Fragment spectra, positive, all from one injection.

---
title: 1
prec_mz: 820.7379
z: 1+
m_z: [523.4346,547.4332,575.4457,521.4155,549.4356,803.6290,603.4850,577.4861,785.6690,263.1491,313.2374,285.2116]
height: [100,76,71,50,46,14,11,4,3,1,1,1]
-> Composition C51H98NO6+; not identified further. A better scan would help confirm this. tR 27.1 min.

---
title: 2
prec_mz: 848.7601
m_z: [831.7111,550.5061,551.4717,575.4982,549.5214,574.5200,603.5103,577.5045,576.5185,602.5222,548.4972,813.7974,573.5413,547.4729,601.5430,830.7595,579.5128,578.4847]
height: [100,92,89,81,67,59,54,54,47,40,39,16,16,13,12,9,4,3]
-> Ion formula probably C53H100NO6+. What was isolated is the M+2 isotope of that ion. tR 27.1 min.

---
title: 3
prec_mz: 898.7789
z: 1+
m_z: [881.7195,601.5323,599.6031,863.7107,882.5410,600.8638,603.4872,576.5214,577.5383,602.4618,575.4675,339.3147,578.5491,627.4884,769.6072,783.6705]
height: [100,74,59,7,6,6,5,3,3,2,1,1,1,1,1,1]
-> Ion formula probably C57H102NO6+. What was isolated is the M+2 isotope of that ion. tR 27.1 min.

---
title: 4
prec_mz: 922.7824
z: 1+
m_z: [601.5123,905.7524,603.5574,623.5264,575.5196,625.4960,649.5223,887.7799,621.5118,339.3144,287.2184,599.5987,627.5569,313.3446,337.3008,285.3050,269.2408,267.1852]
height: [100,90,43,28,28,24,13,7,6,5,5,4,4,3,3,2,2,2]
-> Composition C59H104NO6+; not identified further. tR 27.2 min.

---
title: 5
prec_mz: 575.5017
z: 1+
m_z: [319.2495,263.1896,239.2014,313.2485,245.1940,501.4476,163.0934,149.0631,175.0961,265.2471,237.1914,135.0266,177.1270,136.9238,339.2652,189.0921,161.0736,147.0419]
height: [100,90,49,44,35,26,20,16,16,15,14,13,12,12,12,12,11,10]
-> Ion formula probably C37H67O4+. A better scan would help confirm this. Some main peaks are unassigned, so the spectrum may be mixed. tR 27.2 min.

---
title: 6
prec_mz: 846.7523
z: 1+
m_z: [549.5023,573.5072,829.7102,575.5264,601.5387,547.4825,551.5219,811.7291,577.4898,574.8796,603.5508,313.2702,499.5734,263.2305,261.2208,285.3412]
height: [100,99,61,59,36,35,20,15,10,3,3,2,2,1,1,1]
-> Ion formula probably C53H100NO6+. tR 27.2 min.

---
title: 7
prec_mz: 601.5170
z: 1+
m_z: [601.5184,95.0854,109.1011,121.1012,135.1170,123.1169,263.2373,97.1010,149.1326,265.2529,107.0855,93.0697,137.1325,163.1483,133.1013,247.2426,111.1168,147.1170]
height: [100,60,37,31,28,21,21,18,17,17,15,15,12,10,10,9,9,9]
annotation: ["precursor","C7H11+","C8H13+","C9H13+","C10H15+","C9H15+","C18H31O+","C7H13+","C11H17+","C18H33O+","C8H11+","C7H9+","C10H17+","C12H19+","C10H13+","C18H31+","C8H15+","C11H15+"]
-> Ion formula probably C39H69O4+. Estimated probability 0.85. tR 27.2 min.

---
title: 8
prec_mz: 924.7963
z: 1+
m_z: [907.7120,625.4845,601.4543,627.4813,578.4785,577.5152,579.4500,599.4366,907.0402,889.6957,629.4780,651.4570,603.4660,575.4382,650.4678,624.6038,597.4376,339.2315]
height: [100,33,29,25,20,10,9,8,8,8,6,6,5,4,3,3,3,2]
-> Ion formula probably C59H106NO6+. A better scan would help confirm this. Some main peaks are unassigned, so the spectrum may be mixed. tR 27.3 min.

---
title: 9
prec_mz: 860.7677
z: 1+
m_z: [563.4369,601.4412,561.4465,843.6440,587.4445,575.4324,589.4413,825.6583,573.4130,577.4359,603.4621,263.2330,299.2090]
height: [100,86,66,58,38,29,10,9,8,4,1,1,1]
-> Ion formula probably C54H102NO6+. Some main peaks are unassigned, so the spectrum may be mixed. tR 27.4 min.

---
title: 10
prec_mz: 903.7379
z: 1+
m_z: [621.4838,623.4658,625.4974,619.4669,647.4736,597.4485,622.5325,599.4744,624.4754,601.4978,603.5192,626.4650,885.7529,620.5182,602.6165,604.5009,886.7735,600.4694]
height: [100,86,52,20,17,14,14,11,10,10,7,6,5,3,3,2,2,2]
annotation: ["C39H66NaO4+",null,null,"C39H64NaO4+",null,null,"C42H70O3+•",null,"C40H64O5+•",null,null,null,null,null,null,null,null,null]
-> Ion C57H100NaO6+, likely [M+Na]+ of C57H100O6; structure open. Likely class: Glycerolipids. A better scan would help confirm this. Estimated probability 0.89. tR 27.4 min.

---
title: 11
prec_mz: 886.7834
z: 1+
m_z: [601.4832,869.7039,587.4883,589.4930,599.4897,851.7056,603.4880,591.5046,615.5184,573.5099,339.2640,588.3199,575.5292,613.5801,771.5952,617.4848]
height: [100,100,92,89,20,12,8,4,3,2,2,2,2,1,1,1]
annotation: ["C38H65O5+",null,"C37H65NO4+•",null,"C38H65NO4+•",null,null,null,null,null,null,null,null,null,null,null]
-> Ion formula probably C56H104NO6+. Estimated probability 0.78. tR 27.4 min.

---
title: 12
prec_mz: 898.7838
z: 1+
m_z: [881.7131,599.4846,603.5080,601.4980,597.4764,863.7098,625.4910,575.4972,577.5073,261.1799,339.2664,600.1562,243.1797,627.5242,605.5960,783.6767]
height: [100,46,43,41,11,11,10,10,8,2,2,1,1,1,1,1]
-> Ion formula probably C57H104NO6+. Some main peaks are unassigned, so the spectrum may be mixed. tR 27.4 min.

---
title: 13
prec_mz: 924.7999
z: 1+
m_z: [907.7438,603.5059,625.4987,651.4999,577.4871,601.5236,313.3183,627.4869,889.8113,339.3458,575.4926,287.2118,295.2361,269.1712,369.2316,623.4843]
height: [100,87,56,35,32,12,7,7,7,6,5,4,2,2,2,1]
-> Composition C59H106NO6+; not identified further. A better scan would help confirm this. Some main peaks are unassigned, so the spectrum may be mixed. tR 27.5 min.

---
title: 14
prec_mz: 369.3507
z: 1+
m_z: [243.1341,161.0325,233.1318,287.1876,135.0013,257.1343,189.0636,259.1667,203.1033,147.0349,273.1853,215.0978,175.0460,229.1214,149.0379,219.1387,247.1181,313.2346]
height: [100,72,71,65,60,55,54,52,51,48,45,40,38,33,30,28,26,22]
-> Composition C27H45+; not identified further. A better scan would help confirm this. Some main peaks are unassigned, so the spectrum may be mixed. tR 27.5 min.

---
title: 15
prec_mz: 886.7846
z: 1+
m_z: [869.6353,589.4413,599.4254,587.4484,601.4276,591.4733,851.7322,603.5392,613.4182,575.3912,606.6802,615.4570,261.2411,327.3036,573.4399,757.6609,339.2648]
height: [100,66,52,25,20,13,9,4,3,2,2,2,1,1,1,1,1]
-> Ion formula probably C56H104NO6+. Some main peaks are unassigned, so the spectrum may be mixed. tR 27.5 min.

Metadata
Source: Homo sapiens
MS platform: LTQ Velos ETD
Run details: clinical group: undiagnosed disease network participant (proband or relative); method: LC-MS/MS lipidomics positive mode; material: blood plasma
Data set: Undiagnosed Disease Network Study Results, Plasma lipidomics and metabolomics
